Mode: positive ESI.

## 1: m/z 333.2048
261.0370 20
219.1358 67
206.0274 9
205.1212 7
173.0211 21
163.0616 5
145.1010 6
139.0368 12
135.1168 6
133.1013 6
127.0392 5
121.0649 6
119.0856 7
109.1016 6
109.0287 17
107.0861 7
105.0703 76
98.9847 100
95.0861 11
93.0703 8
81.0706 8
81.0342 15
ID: Low-mass fragments fit 145.1010 C11H13+, 135.1168 C10H15+, 133.1013 C10H13+, 121.0649 C8H9O+, 119.0856 C9H11+, 109.1016 C8H13+, 109.0287 C6H5O2+, 107.0861 C8H11+, 105.0703 C8H9+, 95.0861 C7H11+, 93.0703 C7H9+, 81.0342 C5H5O+. Eluted at 738 s.

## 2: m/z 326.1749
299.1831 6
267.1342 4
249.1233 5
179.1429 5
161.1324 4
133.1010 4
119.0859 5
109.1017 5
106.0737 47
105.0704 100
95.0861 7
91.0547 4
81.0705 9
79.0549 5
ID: Tentative composition C20H24NO3+. Eluted at 739 s.
Peak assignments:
- m/z 79.0549 C6H7+
- m/z 81.0705 C6H9+
- m/z 91.0547 C7H7+
- m/z 95.0861 C7H11+
- m/z 105.0704 C8H9+
- m/z 109.1017 C8H13+
- m/z 119.0859 C9H11+
- m/z 133.1010 C10H13+ (loss of C10H11NO3)
- m/z 161.1324 C12H17+ (loss of C8H7NO3)
- m/z 179.1429 C12H19O+ (loss of C8H5NO2)

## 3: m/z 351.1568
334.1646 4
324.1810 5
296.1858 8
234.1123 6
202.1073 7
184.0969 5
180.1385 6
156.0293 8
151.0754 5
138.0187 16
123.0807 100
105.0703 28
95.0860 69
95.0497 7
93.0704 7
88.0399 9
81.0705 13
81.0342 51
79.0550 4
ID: Low-mass fragments fit 156.0293 C6H6NO4+, 123.0807 C8H11O+, 105.0703 C8H9+, 95.0860 C7H11+, 95.0497 C6H7O+, 93.0704 C7H9+, 88.0399 C3H6NO2+, 81.0705 C6H9+, 81.0342 C5H5O+. Eluted at 740 s.

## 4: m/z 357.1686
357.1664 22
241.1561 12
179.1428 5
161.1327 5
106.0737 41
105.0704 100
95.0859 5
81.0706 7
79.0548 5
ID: Low-mass fragments fit 105.0704 C8H9+, 81.0706 C6H9+, 79.0548 C6H7+. Eluted at 740 s.

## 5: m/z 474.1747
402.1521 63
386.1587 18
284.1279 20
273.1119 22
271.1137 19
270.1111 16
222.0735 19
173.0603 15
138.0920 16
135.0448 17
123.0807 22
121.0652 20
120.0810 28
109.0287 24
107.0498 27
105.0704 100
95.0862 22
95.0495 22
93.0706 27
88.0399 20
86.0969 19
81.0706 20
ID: Low-mass fragments fit 138.0920 C8H12NO+, 123.0807 C8H11O+, 121.0652 C8H9O+, 120.0810 C8H10N+, 109.0287 C6H5O2+, 107.0498 C7H7O+, 105.0704 C8H9+, 95.0862 C7H11+, 95.0495 C6H7O+, 93.0706 C7H9+, 88.0399 C3H6NO2+, 86.0969 C5H12N+, 81.0706 C6H9+. Eluted at 741 s.

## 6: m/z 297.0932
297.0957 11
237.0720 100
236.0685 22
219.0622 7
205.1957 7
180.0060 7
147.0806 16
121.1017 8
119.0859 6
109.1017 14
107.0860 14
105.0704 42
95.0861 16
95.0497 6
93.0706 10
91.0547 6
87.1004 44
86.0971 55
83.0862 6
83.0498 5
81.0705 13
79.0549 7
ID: Losses from the precursor: C2H4O2 to 237.0720. Low-mass fragments fit 119.0859 C9H11+, 109.1017 C8H13+, 107.0860 C8H11+, 105.0704 C8H9+, 95.0861 C7H11+, 95.0497 C6H7O+, 93.0706 C7H9+, 91.0547 C7H7+, 86.0971 C5H12N+, 83.0862 C6H11+, 83.0498 C5H7O+, 81.0705 C6H9+, 79.0549 C6H7+. Eluted at 741 s.

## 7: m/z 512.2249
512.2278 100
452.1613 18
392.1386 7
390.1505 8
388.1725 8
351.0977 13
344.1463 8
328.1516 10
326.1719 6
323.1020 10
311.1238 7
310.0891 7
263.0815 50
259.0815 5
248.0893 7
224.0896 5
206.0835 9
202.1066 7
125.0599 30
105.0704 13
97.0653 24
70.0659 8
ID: Low-mass fragments fit 125.0599 C7H9O2+, 105.0704 C8H9+, 97.0653 C6H9O+. Eluted at 745 s.

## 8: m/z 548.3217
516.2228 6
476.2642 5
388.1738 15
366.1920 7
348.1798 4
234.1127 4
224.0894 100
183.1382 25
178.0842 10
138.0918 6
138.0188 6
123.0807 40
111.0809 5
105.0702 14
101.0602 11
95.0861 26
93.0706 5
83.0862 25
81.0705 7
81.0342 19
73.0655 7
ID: Tentative composition C30H46NO8+. Eluted at 746 s.
Peak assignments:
- m/z 73.0655 C4H9O+
- m/z 81.0342 C5H5O+
- m/z 81.0705 C6H9+
- m/z 83.0862 C6H11+
- m/z 93.0706 C7H9+
- m/z 95.0861 C7H11+
- m/z 101.0602 C5H9O2+
- m/z 105.0702 C8H9+
- m/z 111.0809 C7H11O+
- m/z 123.0807 C8H11O+
- m/z 138.0188 C6H4NO3+
- m/z 138.0918 C8H12NO+
- m/z 183.1382 C11H19O2+
- m/z 234.1127 C13H16NO3+
- m/z 366.1920 C19H28NO6+ (loss of C11H18O2)
- m/z 476.2642 C26H38NO7+ (loss of C4H8O)

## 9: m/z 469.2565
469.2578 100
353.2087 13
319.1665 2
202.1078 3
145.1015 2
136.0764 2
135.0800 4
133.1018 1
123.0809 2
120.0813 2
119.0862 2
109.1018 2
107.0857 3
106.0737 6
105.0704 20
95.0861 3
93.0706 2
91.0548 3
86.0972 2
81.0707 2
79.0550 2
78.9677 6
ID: Tentative composition C26H38NaO6+. Eluted at 747 s.
Peak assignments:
- m/z 79.0550 C6H7+
- m/z 81.0707 C6H9+
- m/z 91.0548 C7H7+
- m/z 93.0706 C7H9+
- m/z 95.0861 C7H11+
- m/z 105.0704 C8H9+
- m/z 107.0857 C8H11+
- m/z 109.1018 C8H13+
- m/z 119.0862 C9H11+
- m/z 123.0809 C8H11O+
- m/z 133.1018 C10H13+
- m/z 135.0800 C9H11O+
- m/z 145.1015 C11H13+
- m/z 319.1665 C20H24NaO2+ (loss of C6H14O4)
- m/z 353.2087 C21H30NaO3+ (loss of C5H8O3)
- m/z 469.2578 C26H38NaO6+ precursor

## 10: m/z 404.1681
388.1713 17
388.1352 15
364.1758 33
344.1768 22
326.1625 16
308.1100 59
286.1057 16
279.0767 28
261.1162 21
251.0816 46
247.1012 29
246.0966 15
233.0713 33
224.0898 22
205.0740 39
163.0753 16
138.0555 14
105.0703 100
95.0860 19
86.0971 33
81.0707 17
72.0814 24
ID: Tentative composition C19H27NNaO7+. This ion alone may not settle the call. Eluted at 748 s.
Peak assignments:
- m/z 72.0814 C4H10N+
- m/z 81.0707 C6H9+
- m/z 86.0971 C5H12N+
- m/z 95.0860 C7H11+
- m/z 105.0703 C8H9+
- m/z 138.0555 C7H8NO2+
- m/z 163.0753 C10H11O2+
- m/z 205.0740 C11H11NO3+•
- m/z 224.0898 C9H15NNaO4+ (loss of C10H12O3)
- m/z 261.1162 C18H15NO+•
- m/z 286.1057 C14H17NNaO4+ (loss of C5H10O3)
- m/z 364.1758 C19H26NO6+ (loss of HNaO)

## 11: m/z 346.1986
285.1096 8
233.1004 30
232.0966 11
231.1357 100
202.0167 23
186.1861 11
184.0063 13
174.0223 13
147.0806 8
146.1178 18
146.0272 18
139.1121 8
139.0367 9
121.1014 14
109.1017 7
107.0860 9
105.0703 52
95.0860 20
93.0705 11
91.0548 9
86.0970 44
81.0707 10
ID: Low-mass fragments fit 146.1178 C7H16NO2+, 139.1121 C9H15O+, 121.1014 C9H13+, 109.1017 C8H13+, 107.0860 C8H11+, 105.0703 C8H9+, 95.0860 C7H11+, 93.0705 C7H9+, 91.0548 C7H7+, 86.0970 C5H12N+. Eluted at 748 s.

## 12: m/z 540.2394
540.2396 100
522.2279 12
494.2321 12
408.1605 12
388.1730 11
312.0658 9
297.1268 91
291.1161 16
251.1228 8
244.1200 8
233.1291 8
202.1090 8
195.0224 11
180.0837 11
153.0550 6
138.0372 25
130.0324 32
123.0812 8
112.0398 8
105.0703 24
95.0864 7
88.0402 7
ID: Low-mass fragments fit 153.0550 C8H9O3+, 123.0812 C8H11O+, 112.0398 C5H6NO2+, 105.0703 C8H9+. Eluted at 749 s.

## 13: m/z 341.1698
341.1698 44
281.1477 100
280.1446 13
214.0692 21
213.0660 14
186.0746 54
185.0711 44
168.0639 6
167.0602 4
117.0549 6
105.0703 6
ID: Low-mass fragments fit 117.0549 C5H9O3+, 105.0703 C8H9+. Eluted at 749 s.

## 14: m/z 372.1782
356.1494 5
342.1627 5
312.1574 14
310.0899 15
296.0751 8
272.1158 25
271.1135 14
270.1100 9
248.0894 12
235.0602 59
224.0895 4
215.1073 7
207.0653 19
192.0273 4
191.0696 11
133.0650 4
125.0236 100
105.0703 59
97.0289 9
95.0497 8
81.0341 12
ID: Losses from the precursor: C2H4O2 to 312.1574. Low-mass fragments fit 125.0236 C6H5O3+, 105.0703 C8H9+, 97.0289 C5H5O2+, 95.0497 C6H7O+, 81.0341 C5H5O+. Eluted at 754 s.

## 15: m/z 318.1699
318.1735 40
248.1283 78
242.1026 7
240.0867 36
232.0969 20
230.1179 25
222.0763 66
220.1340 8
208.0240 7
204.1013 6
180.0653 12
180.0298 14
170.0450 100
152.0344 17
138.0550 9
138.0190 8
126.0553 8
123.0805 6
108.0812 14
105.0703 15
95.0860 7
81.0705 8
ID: Tentative composition C18H24NO4+. Eluted at 754 s.
Peak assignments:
- m/z 81.0705 C6H9+
- m/z 95.0860 C7H11+
- m/z 105.0703 C8H9+
- m/z 108.0812 C7H10N+
- m/z 123.0805 C8H11O+ (loss of C10H13NO3)
- m/z 126.0553 C6H8NO2+ (loss of C12H16O2)
- m/z 138.0190 C6H4NO3+ (loss of C12H20O)
- m/z 138.0550 C7H8NO2+ (loss of C11H16O2)
- m/z 152.0344 C7H6NO3+ (loss of C11H18O)
- m/z 170.0450 C7H8NO4+ (loss of C11H16)
- m/z 180.0298 C8H6NO4+ (loss of C10H18)
- m/z 180.0653 C9H10NO3+ (loss of C9H14O)
- m/z 220.1340 C13H18NO2+ (loss of C5H6O2)
- m/z 222.0763 C11H12NO4+ (loss of C7H12)
- m/z 230.1179 C14H16NO2+ (loss of C4H8O2)
- m/z 232.0969 C13H14NO3+ (loss of C5H10O)
- m/z 248.1283 C14H18NO3+ (loss of C4H6O)
- m/z 318.1735 C18H24NO4+ precursor

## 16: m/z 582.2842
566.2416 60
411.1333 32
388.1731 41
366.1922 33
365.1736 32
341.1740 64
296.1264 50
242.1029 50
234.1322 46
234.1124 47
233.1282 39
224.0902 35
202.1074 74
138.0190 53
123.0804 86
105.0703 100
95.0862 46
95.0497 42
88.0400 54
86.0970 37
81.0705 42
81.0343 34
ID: Ranked ion formulas (unconfirmed): C28H44N3O8S+ (90% of fragment height). Low-mass fragments fit 123.0804 C8H11O+, 105.0703 C8H9+, 95.0862 C7H11+, 95.0497 C6H7O+, 88.0400 C3H6NO2+, 86.0970 C5H12N+, 81.0705 C6H9+. Eluted at 757 s.

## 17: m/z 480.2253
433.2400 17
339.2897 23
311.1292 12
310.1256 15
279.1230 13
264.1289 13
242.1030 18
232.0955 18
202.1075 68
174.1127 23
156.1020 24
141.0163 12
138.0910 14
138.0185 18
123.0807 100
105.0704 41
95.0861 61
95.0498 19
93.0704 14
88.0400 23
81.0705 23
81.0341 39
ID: Low-mass fragments fit 174.1127 C8H16NO3+, 156.1020 C8H14NO2+, 123.0807 C8H11O+, 105.0704 C8H9+, 95.0861 C7H11+, 95.0498 C6H7O+, 93.0704 C7H9+, 88.0400 C3H6NO2+, 81.0705 C6H9+, 81.0341 C5H5O+. Eluted at 761 s.

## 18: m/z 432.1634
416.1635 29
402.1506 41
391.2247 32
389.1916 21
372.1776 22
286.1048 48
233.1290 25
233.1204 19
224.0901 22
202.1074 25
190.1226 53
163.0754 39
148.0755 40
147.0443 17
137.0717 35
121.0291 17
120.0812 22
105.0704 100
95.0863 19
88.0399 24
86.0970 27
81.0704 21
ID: Low-mass fragments fit 137.0717 C7H9N2O+, 120.0812 C8H10N+, 105.0704 C8H9+, 95.0863 C7H11+, 88.0399 C3H6NO2+, 86.0970 C5H12N+, 81.0704 C6H9+. Eluted at 761 s.

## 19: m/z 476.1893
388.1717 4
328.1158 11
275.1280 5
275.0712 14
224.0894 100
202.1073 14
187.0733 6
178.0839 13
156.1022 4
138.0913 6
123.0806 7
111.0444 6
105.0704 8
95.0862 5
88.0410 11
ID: Low-mass fragments fit 138.0913 C8H12NO+, 123.0806 C8H11O+, 111.0444 C6H7O2+, 105.0704 C8H9+, 95.0862 C7H11+. Eluted at 762 s.

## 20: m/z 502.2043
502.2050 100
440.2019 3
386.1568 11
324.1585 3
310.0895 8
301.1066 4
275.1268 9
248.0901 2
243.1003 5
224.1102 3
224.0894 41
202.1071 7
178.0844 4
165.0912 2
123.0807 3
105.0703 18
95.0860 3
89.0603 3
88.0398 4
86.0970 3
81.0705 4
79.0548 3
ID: Low-mass fragments fit 123.0807 C8H11O+, 105.0703 C8H9+, 95.0860 C7H11+, 89.0603 C4H9O2+, 88.0398 C3H6NO2+, 86.0970 C5H12N+, 81.0705 C6H9+, 79.0548 C6H7+. Eluted at 763 s.

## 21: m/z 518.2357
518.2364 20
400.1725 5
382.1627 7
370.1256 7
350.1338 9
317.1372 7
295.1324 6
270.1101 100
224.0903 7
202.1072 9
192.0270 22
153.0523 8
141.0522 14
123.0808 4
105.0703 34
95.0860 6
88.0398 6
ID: Ranked ion formulas (unconfirmed): C25H37NNaO9+ (96% of fragment height). Low-mass fragments fit 105.0703 C8H9+, 95.0860 C7H11+, 88.0398 C3H6NO2+. Eluted at 763 s.

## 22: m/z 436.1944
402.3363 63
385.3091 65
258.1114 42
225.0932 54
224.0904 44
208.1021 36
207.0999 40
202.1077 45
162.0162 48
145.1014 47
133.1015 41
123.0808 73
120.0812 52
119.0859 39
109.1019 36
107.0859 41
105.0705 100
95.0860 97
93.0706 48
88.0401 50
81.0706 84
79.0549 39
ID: Ranked ion formulas (unconfirmed): C20H31NNaO8+ (79% of fragment height). Low-mass fragments fit 145.1014 C11H13+, 133.1015 C10H13+, 123.0808 C8H11O+, 120.0812 C8H10N+, 119.0859 C9H11+, 109.1019 C8H13+, 107.0859 C8H11+, 105.0705 C8H9+, 95.0860 C7H11+, 93.0706 C7H9+, 81.0706 C6H9+, 79.0549 C6H7+. Eluted at 764 s.

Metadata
Species named by the depositors: Streptomyces
MS platform: Q Exactive
Extract: methanol
Genotype: wild type
Dataset: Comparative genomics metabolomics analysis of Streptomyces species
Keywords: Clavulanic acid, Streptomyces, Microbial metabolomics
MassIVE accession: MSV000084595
